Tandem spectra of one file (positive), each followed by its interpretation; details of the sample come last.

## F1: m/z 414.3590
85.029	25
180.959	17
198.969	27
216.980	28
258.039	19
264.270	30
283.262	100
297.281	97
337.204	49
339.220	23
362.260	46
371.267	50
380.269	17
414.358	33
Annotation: Best ion formula, uncertain: C24H48NO4+. Much of the strong signal is not assigned to this ion. Retention time: 7.2 min.

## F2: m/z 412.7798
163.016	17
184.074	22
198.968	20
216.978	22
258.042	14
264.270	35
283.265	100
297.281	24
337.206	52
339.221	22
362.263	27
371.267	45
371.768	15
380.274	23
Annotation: Unassigned. Retention time: 7.2 min.

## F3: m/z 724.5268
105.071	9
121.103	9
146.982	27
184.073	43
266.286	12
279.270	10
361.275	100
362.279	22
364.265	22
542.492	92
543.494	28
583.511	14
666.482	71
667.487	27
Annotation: Composition C41H75NO7P+; not identified further. Retention time: 7.3 min.

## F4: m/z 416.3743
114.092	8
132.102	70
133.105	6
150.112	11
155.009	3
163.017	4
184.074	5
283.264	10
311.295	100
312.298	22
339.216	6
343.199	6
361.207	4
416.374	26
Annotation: Tentatively CCCCCCCCCCCCCCCCCC(=O)OCCN(CCO)CCO or a related isomer (C24H49NO4, [M+H]+). Likely class: Fatty Acyls. Retention time: 7.4 min.
Chance of each structure for C24H49NO4 [M+H]+: CCCCCCCCCCCCCCCCCC(=O)OCCN(CCO)CCO: 60% | something else: 40%
Assigned peaks: 416.374 = C24H50NO4+ precursor | 311.295 = C20H39O2+ (C4H11NO2 lost) | 283.264 = C18H35O2+ (C6H15NO2 lost) | 132.102 = C6H14NO2+ | 114.092 = C6H12NO+

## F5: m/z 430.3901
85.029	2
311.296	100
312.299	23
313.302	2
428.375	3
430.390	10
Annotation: Tentatively bis(2-hydroxyethyl)-methyl-(2-octadecanoyloxyethyl)azanium, CCCCCCCCCCCCCCCCCC(=O)OCC[N+](C)(CCO)CCO or a related isomer (C25H52NO4, [M]+). Retention time: 7.4 min.
Chance of each structure: bis(2-hydroxyethyl)-methyl-(2-octadecanoyloxyethyl)azanium, CCCCCCCCCCCCCCCCCC(=O)OCC[N+](C)(CCO)CCO as [M]+: 62% | 2-(2-prop-2-enoxyethoxy)ethyl octadecanoate, C=CCOCCOCCOC(=O)CCCCCCCCCCCCCCCCC as [M+NH4]+: 4% | 2-[2-[2-(methylamino)ethoxy]ethoxy]ethyl octadecanoate, CCCCCCCCCCCCCCCCCC(=O)OCCOCCOCCNC as [M+H]+: 3% | something else: 31%
Assigned peaks: 430.390 = C25H52NO4+ precursor | 311.296 = C20H39O2+ (C5H13NO2 lost)

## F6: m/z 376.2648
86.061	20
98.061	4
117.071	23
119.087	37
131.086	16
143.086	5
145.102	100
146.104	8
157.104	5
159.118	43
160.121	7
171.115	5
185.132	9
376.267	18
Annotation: Fragments with one fitting formula: 145.102 C11H13+, 143.086 C11H11+, 131.086 C10H11+, 117.071 C9H9+. Retention time: 7.4 min.

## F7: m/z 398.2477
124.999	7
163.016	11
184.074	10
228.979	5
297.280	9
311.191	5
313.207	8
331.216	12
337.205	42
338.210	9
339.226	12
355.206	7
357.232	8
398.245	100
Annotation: Best ion formula, uncertain: C26H33NNaO+. Another ion of the same compound would help confirm this. Retention time: 7.5 min.

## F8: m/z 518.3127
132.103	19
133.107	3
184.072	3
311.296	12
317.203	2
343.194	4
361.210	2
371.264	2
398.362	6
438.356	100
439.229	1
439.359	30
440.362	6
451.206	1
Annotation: Likely formula C24H49NO7S ([M+Na]+, ion C24H49NNaO7S+). Retention time: 7.6 min.
Chance of each structure for C24H49NO7S [M+Na]+: CCCCCCCCCCCCCCCCCC(=O)OCCN(CCO)CCOS(=O)(=O)O (in silico): 21% | something else: 79%
Assigned peaks: 438.356 = C24H49NNaO4+ (SO3 lost) | 343.194 = C16H32NaO4S+ (C8H17NO3 lost) | 311.296 = C20H39O2+ | 132.103 = C6H14NO2+

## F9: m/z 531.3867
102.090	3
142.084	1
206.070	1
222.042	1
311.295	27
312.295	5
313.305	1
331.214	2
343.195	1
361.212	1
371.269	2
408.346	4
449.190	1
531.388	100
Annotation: Best ion formula, uncertain: C27H56NaO8+. Likely class: Organooxygen compounds. Another ion of the same compound would help confirm this. Retention time: 7.6 min.
Assigned peaks: 531.388 = C27H56NaO8+ precursor | 311.295 = C20H39O2+

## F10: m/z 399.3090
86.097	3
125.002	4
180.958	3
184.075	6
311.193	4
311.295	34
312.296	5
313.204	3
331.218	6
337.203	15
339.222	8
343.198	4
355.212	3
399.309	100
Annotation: Fragments with one fitting formula: 86.097 C5H12N+. Retention time: 7.7 min.

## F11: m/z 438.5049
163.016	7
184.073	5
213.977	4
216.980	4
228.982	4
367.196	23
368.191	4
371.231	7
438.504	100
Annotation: Best ion formula, uncertain: C30H64N+. This scan alone may not settle the call. Retention time: 7.7 min.

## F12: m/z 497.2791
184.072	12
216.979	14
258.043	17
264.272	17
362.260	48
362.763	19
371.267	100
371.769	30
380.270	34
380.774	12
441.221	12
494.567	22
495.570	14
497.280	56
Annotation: [M+H]+ of C24H40N4O5S; best candidate, uncertain: Cc1c(C)c(S(=O)(=O)NC(N)=NCCCC(N)C(=O)OC(C)(C)C)c(C)c2c1OC(C)(C)CC2. This scan alone may not settle the call. Retention time: 7.8 min.
Chance of each structure for C24H40N4O5S [M+H]+: Cc1c(C)c(S(=O)(=O)NC(N)=NCCCC(N)C(=O)OC(C)(C)C)c(C)c2c1OC(C)(C)CC2: 53% | something else: 47%
Assigned peaks: 497.280 = C24H41N4O5S+ precursor | 371.267 = C18H35N4O4+ (C6H6OS lost) | 258.043 = C10H12NO5S+ | 216.979 = C5H3N3O5S+• | 184.072 = C7H10N3O3+

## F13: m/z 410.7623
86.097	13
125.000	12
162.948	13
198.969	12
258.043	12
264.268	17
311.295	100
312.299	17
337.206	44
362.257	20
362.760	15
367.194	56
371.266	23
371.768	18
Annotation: Precursor loses CH4S to 362.760. Fragments with one fitting formula: 86.097 C5H12N+. Retention time: 7.8 min.

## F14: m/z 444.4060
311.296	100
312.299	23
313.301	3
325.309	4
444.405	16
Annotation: Best ion formula, uncertain: C26H54NO4+. Retention time: 7.9 min.
Chance of each structure for C26H54NO4 [M]+: CCCCCCCCCCCCCCCCCC(=O)OCC[N+](C)(C)CCOCCO (in silico): 11% | something else: 89%
Assigned peaks: 444.405 = C26H54NO4+ precursor | 311.296 = C20H39O2+ (C6H15NO2 lost)

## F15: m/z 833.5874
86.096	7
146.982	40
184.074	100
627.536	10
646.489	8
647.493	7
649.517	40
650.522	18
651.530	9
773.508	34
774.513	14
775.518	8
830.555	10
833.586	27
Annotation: Best ion formula, uncertain: C46H84NNaO8P+. The selected precursor is its M+1 isotope peak. Retention time: 8.4 min.

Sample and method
Sample origin: Mus musculus
Mass spectrometer: impact
Preparation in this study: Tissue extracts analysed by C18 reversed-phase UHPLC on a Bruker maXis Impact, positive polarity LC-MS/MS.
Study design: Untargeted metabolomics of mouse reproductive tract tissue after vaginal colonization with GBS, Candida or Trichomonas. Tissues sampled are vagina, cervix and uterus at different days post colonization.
Treatment: GBS colonization
Material: vagina
Method: C18 RP-UHPLC positive maXis Impact
